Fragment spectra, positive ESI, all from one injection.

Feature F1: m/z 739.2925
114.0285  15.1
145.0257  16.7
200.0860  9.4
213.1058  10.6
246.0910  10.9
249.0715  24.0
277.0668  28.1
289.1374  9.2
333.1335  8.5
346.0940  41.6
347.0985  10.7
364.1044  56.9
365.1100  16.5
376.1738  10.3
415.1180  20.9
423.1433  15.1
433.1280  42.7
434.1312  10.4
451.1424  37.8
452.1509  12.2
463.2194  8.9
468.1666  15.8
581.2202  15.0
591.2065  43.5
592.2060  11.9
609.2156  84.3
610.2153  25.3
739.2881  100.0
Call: No formula scored well. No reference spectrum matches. Observed at 120 s.

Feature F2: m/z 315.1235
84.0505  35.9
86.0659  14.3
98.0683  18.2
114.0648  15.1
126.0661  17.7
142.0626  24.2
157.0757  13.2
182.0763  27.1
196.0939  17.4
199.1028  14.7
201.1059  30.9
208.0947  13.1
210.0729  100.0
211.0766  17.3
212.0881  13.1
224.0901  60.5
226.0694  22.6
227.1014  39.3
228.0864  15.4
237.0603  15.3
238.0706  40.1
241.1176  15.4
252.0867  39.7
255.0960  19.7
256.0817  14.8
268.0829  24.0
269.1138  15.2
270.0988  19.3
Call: By mass alone: 157.0757 C10H9N2+, 126.0661 C5H8N3O+. No formula scored well. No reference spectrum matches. Observed at 120 s.

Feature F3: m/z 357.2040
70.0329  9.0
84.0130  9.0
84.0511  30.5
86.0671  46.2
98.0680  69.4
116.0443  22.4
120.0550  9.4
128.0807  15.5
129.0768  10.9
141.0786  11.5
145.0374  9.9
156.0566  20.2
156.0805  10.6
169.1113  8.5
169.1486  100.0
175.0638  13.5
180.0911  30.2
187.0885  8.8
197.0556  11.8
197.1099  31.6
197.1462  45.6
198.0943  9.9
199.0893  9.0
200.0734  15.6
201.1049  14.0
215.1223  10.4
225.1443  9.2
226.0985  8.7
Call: By mass alone: 156.0805 C11H10N+, 120.0550 C6H6N3+. No formula scored well. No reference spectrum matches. Observed at 121 s.

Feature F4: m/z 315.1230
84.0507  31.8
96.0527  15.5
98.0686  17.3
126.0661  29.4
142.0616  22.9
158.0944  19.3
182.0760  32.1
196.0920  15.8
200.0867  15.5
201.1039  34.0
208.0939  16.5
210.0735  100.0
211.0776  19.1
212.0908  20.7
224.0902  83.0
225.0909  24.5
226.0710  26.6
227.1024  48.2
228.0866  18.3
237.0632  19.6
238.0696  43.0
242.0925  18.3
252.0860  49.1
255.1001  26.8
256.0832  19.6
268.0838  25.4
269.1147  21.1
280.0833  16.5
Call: Losses from the precursor: C2H4O2 to 255.1001. By mass alone: 126.0661 C5H8N3O+. No formula scored well. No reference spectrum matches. Observed at 122 s.

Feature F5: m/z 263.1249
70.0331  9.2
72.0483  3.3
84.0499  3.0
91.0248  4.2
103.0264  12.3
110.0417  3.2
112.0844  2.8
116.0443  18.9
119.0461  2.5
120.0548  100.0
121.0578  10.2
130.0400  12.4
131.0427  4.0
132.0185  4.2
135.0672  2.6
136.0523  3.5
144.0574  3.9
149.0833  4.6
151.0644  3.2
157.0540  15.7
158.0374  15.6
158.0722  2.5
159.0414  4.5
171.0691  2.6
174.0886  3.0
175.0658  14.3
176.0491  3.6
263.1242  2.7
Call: By mass alone: 130.0400 C7H4N3+, 120.0548 C6H6N3+. No formula scored well. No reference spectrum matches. Observed at 122 s.

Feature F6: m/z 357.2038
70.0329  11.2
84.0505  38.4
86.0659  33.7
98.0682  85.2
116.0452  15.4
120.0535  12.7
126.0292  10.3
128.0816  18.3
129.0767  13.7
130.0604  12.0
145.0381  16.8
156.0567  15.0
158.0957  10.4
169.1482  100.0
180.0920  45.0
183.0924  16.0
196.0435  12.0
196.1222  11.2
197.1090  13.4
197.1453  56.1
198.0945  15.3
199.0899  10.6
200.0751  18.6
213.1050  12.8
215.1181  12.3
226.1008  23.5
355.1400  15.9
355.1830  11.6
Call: By mass alone: 158.0957 C11H12N+, 128.0816 C5H10N3O+. No formula scored well. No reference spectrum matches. Observed at 123 s.

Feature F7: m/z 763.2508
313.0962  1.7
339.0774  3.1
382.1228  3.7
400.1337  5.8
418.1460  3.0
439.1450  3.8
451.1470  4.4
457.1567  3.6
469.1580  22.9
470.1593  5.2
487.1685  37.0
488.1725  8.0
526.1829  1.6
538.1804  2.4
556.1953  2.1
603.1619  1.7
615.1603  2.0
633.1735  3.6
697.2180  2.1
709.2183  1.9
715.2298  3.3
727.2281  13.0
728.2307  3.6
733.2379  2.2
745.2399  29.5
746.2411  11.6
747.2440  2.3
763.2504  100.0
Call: Losses from the precursor: H2O to 745.2399, 2 H2O to 727.2281, C12H20O10 to 439.1450. No formula scored well. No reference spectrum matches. Observed at 124 s.

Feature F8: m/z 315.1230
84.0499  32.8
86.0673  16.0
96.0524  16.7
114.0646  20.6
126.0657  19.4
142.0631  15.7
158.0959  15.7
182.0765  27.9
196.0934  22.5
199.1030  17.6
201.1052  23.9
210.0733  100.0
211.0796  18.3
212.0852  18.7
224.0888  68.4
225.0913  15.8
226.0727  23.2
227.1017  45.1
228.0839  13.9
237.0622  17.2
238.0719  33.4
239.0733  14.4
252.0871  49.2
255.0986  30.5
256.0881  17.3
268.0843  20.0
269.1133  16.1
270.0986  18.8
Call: By mass alone: 158.0959 C11H12N+, 126.0657 C5H8N3O+. No formula scored well. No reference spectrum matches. Observed at 124 s.

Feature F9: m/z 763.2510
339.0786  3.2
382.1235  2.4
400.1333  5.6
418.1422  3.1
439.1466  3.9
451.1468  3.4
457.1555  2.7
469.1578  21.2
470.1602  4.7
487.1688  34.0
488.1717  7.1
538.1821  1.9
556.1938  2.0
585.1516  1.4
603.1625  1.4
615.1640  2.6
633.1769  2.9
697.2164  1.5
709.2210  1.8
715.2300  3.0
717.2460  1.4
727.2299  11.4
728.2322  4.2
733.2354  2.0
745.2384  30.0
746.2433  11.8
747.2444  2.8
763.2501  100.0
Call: Losses from the precursor: H2O to 745.2384, 2 H2O to 727.2299, C12H20O10 to 439.1466. No formula scored well. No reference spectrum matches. Observed at 125 s.

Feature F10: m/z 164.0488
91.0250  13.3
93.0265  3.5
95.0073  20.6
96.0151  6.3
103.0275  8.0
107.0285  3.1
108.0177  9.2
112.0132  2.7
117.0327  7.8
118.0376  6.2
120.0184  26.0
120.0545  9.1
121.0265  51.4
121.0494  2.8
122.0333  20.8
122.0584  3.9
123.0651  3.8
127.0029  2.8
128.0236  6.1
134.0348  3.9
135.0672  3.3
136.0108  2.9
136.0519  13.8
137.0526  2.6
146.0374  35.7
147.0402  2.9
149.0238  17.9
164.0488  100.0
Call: Losses from the precursor: H2O to 146.0374. No formula scored well. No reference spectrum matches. Observed at 128 s.

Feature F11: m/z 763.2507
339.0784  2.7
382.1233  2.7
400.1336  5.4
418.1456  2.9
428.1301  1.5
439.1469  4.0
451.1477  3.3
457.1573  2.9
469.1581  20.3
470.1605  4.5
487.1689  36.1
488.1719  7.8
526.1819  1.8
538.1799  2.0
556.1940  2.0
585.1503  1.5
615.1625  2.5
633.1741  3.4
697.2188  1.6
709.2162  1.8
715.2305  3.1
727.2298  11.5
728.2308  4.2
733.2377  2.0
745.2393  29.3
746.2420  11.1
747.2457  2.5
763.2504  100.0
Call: Losses from the precursor: H2O to 745.2393, 2 H2O to 727.2298. No formula scored well. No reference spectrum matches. Observed at 129 s.

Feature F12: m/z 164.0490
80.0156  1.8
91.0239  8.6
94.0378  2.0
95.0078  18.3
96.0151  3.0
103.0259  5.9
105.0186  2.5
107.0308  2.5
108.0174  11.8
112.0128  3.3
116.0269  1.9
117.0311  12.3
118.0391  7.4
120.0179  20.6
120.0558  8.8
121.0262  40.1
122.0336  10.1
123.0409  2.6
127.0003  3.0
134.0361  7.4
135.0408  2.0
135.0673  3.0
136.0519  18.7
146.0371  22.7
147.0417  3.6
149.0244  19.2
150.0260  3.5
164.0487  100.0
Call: Losses from the precursor: H2O to 146.0371. No formula scored well. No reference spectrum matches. Observed at 129 s.

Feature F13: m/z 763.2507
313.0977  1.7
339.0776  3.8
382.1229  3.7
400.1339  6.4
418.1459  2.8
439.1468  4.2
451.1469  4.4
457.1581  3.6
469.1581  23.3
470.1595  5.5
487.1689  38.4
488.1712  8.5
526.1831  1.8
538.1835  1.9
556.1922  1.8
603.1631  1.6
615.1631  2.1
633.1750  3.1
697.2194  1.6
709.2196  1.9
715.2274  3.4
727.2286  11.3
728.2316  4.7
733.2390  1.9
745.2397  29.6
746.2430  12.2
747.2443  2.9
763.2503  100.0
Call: Losses from the precursor: H2O to 745.2397, 2 H2O to 727.2286. No formula scored well. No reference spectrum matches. Observed at 130 s.

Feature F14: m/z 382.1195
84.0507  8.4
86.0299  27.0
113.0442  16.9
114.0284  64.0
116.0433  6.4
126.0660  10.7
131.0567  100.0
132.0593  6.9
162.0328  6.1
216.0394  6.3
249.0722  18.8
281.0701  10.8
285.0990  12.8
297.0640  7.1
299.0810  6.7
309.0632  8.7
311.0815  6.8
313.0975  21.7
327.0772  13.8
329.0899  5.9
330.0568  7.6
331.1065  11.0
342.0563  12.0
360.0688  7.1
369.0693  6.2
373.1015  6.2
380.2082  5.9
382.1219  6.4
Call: By mass alone: 126.0660 C5H8N3O+. No formula scored well. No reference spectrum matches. Observed at 132 s.

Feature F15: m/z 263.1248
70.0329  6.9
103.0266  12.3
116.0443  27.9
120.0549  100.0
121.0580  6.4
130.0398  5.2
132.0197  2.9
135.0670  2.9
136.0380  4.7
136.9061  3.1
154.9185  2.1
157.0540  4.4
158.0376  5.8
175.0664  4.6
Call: By mass alone: 130.0398 C7H4N3+, 120.0549 C6H6N3+. No formula scored well. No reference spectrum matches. Observed at 135 s.

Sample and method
Source: Amycolatopsis sp. AA4
Instrument: impact HD
Medium: ISP2 agar
Extract: 50% methanol in water
Genome: CP024894
Strain: AA4
Time: 4 days
Method: C18 reversed phase, positive ESI, Q-TOF (impact HD)
Dataset: Amycolatopsis sp AA4 - small dataset
